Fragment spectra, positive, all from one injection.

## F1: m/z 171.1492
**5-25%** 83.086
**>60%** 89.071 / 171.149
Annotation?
Ion C9H19N2O+, likely [M+H]+ of C9H18N2O; structure open. RT = 0.4 min.
Possible structures for C9H18N2O [M+H]+ (probability): 2-amino-N-cyclohexylpropanamide, CC(N)C(=O)NC1CCCCC1, p=4%; 2-(methylamino)-N-(1-methylcyclopentyl)acetamide, CNCC(=O)NC1(C)CCCC1, p=4%; 1-Cyclohexyl-3-ethylurea, CCNC(=O)NC1CCCCC1, p=4%; not listed, p=88%
Peak assignments: 171.149 = C9H19N2O+ (precursor); 89.071 = C3H9N2O+ (loss of C6H10); 83.086 = C6H11+ (loss of C3H8N2O)

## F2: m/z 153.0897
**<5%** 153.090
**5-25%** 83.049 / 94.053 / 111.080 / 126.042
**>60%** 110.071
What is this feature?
Ion C9H13O2+, likely [M+H]+ of C9H12O2; structure open. RT = 0.4 min

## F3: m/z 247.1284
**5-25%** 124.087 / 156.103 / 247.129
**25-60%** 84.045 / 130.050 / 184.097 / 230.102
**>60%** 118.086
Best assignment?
Likely gamma-glutamylvaline, CC(C)C(NC(=O)CCC(N)C(=O)O)C(=O)O (C10H18N2O5, [M+H]+). Class: Carboxylic acids and derivatives. RT = 0.5 min.
Possible structures for C10H18N2O5 [M+H]+ (probability): gamma-glutamylvaline, CC(C)C(NC(=O)CCC(N)C(=O)O)C(=O)O, p=72%; 2-amino-5-[[(1S)-1-carboxybutyl]amino]-5-oxopentanoic acid, CCCC(NC(=O)CCC(N)C(=O)O)C(=O)O, p=8%; not listed, p=20%
Peak assignments: 247.129 = C10H19N2O5+ (precursor); 230.102 = C10H16NO5+ (loss of NH3); 184.097 = C9H14NO3+ (loss of CH5NO2); 156.103 = C8H14NO2+ (loss of C2H5NO3); 130.050 = C5H8NO3+ (*C(=O)CCC(N)C(=O)O); 118.086 = C5H12NO2+ (*NC(C(=O)O)C(C)C); 84.045 = C4H6NO+

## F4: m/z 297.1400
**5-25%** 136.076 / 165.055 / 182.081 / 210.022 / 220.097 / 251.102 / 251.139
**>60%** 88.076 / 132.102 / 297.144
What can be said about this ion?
By mass alone: 88.076 C4H10NO+. Formula: undetermined. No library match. RT = 0.5 min

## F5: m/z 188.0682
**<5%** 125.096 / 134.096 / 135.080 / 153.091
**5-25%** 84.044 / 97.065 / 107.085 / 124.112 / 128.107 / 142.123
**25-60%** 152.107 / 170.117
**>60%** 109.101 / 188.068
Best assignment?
Ion formula C9H11NNaO2+; adduct and structure open. Another ion of the same compound would help confirm this. RT = 0.5 min

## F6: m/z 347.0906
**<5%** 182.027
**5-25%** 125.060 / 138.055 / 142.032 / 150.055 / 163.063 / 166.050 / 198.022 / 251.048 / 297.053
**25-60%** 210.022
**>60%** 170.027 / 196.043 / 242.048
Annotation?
Ion C13H19N2O7S+, likely [M+H]+ of C13H18N2O7S; structure open. RT = 0.5 min.
Peak assignments: 297.053 = C12H13N2O5S+ (loss of CH6O2); 251.048 = C11H11N2O3S+ (loss of C2H8O4); 242.048 = C10H12NO4S+; 210.022 = C9H8NO3S+; 198.022 = C8H8NO3S+; 196.043 = C9H10NO2S+; 182.027 = C8H8NO2S+; 170.027 = C7H8NO2S+; 166.050 = C8H8NO3+; 150.055 = C8H8NO2+; 142.032 = C6H8NOS+; 138.055 = C7H8NO2+; 125.060 = C7H9O2+

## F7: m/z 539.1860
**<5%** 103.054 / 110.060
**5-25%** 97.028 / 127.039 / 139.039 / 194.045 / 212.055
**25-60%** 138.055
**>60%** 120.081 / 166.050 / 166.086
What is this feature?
By mass alone: 139.039 C7H7O3+, 138.055 C7H8NO2+, 127.039 C6H7O3+, 120.081 C8H10N+, 97.028 C5H5O2+. Commonly read as 120.081 (phenylalanine immonium), though other structures fit. Ranked ion formulas (unconfirmed): C24H31N2O12+ 0.16. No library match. RT = 0.5 min

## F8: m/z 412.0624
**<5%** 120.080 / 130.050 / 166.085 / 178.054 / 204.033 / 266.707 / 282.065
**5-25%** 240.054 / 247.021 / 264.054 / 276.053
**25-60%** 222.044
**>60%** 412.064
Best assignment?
Ranked ion formulas (unconfirmed): C16H18N3O6S2+ 0.21. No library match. RT = 0.6 min

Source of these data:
Sample origin: Zea mays, Bacillus subtilis
MS platform: Q-Exactive
Preparation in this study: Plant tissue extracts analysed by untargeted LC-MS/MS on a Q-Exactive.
Time: time point T4
Material: root
Dataset: Corn Time Laps II
Accession: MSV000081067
